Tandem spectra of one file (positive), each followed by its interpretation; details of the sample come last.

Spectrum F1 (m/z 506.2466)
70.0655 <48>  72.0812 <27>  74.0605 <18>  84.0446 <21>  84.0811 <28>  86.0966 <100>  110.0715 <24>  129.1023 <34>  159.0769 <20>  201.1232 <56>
Tentative composition C20H36N5O10+. A better scan would help confirm this. It comes off at 39 s.
Assigned peaks: 201.1232: C9H17N2O3+; 159.0769: C6H11N2O3+; 110.0715: C5H8N3+; 86.0966: C5H12N+; 84.0811: C5H10N+; 84.0446: C4H6NO+; 74.0605: C3H8NO+; 72.0812: C4H10N+; 70.0655: C4H8N+

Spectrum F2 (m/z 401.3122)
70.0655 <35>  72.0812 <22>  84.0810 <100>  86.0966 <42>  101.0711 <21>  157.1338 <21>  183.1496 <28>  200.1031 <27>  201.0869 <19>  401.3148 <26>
Tentative composition C20H41N4O4+. It comes off at 39 s.
Assigned peaks: 401.3148: C20H41N4O4+ precursor; 201.0869: C8H13N2O4+; 200.1031: C8H14N3O3+; 183.1496: C10H19N2O+; 157.1338: C8H17N2O+; 101.0711: C4H9N2O+; 86.0966: C5H12N+; 84.0810: C5H10N+; 72.0812: C4H10N+; 70.0655: C4H8N+

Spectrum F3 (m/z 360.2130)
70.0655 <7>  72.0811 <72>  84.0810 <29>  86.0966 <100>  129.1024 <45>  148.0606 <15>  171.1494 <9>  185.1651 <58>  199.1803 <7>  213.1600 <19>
[M+H]+ of C16H29N3O6; a weak lead is Leu-Val-Glu, CC(C)CC(N)C(=O)NC(C(=O)NC(CCC(=O)O)C(=O)O)C(C)C or something close to it. Class: Polypeptides. It comes off at 40 s.
Assigned peaks: 213.1600: C11H21N2O2+ (loss of C5H9NO4); 199.1803: C11H23N2O+ (loss of C5H7NO5); 185.1651: C10H21N2O+ (loss of C6H9NO5); 171.1494: C9H19N2O+ (loss of C7H11NO5); 148.0606: C5H10NO4+; 86.0966: C5H12N+; 84.0810: C5H10N+; 72.0811: C4H10N+; 70.0655: C4H8N+
Chance of each structure for C16H29N3O6 [M+H]+: Val-Ile-Glu, CCC(C)C(NC(=O)C(N)C(C)C)C(=O)NC(CCC(=O)O)C(=O)O (0.06); Leu-Val-Glu, CC(C)CC(N)C(=O)NC(C(=O)NC(CCC(=O)O)C(=O)O)C(C)C (0.04); Ile-Val-Glu, CCC(C)C(N)C(=O)NC(C(=O)NC(CCC(=O)O)C(=O)O)C(C)C (0.04); not listed (0.86)

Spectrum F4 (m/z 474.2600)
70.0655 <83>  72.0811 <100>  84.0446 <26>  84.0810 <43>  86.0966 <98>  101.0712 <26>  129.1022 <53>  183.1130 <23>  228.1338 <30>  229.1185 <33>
By mass alone: 101.0712 C4H9N2O+, 86.0966 C5H12N+, 84.0810 C5H10N+, 84.0446 C4H6NO+, 72.0811 C4H10N+, 70.0655 C4H8N+. Often a marker: 86.0966 (leucine or isoleucine immonium), 84.0810 (lysine or pipecolate immonium), 84.0446 (glutamate or glutamine fragment); isomers are possible. Formula candidates: C25H36N3O6+ (94% of fragment height). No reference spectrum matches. It comes off at 41 s.

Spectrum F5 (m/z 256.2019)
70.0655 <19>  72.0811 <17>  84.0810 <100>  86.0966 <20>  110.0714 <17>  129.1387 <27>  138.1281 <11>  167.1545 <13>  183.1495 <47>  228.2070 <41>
Tentative composition C13H26N3O2+. It comes off at 41 s.
Assigned peaks: 228.2070: C12H26N3O+ (loss of CO); 183.1495: C10H19N2O+ (loss of C3H7NO); 167.1545: C10H19N2+ (loss of C3H7NO2); 138.1281: C9H16N+ (loss of C4H10N2O2); 129.1387: C7H17N2+ (loss of C6H9NO2); 110.0714: C5H8N3+ (loss of C8H18O2); 86.0966: C5H12N+ (loss of C8H14N2O2); 84.0810: C5H10N+ (loss of C8H16N2O2); 72.0811: C4H10N+ (loss of C9H16N2O2); 70.0655: C4H8N+ (loss of C9H18N2O2)

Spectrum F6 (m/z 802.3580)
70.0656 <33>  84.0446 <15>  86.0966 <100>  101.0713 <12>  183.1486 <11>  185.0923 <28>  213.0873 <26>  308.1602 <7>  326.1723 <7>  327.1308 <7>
C32H52N9O15+; most likely C32H51N9O15 as [M+H]+. No structure assigned. It comes off at 42 s.
Assigned peaks: 308.1602: C15H22N3O4+; 213.0873: C9H13N2O4+; 185.0923: C8H13N2O3+; 183.1486: C10H19N2O+; 101.0713: C4H9N2O+; 86.0966: C5H12N+; 84.0446: C4H6NO+; 70.0656: C4H8N+
Chance of each structure for C32H51N9O15 [M+H]+: CCC(C)C(NC(=O)C1CCCN1C(=O)C(N)CC(=O)O)C(=O)NC(CCC(N)=O)C(=O)NC(CC(N)=O)C(=O)NC(C(=O)NC(CC(=O)O)C(=O)O)C(C)O (in silico) (0.17); not listed (0.83)

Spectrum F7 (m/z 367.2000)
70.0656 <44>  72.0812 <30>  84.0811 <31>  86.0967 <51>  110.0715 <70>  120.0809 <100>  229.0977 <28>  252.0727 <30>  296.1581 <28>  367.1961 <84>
By mass alone: 120.0809 C8H10N+, 110.0715 C5H8N3+, 86.0967 C5H12N+, 84.0811 C5H10N+, 72.0812 C4H10N+, 70.0656 C4H8N+. Often a marker: 120.0809 (phenylalanine immonium), 110.0715 (histidine immonium), 86.0967 (leucine or isoleucine immonium); isomers are possible. No formula scored well. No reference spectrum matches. It comes off at 42 s.

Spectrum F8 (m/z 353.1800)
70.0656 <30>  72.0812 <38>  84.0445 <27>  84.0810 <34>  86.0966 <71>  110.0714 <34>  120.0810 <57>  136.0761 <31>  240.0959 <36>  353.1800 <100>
C14H26N4NaO5+; most likely C14H26N4O5 as [M+Na]+. No structure assigned. Another ion of the same compound would help confirm this. It comes off at 43 s.
Assigned peaks: 353.1800: C14H26N4NaO5+ precursor; 240.0959: C8H15N3NaO4+ (loss of C6H11NO); 136.0761: C8H10NO+; 120.0810: C8H10N+; 110.0714: C5H8N3+; 86.0966: C5H12N+; 84.0810: C5H10N+; 84.0445: C4H6NO+; 72.0812: C4H10N+; 70.0656: C4H8N+

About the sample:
Species: Mus musculus
Instrument: Q Exactive
Study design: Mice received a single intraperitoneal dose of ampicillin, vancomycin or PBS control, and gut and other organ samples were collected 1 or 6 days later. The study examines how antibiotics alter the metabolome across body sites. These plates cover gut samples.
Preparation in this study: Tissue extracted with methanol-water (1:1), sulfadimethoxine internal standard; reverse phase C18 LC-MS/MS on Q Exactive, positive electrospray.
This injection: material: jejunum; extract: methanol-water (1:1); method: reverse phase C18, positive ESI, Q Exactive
Study: ABX 3D Mouse Plates 1-16
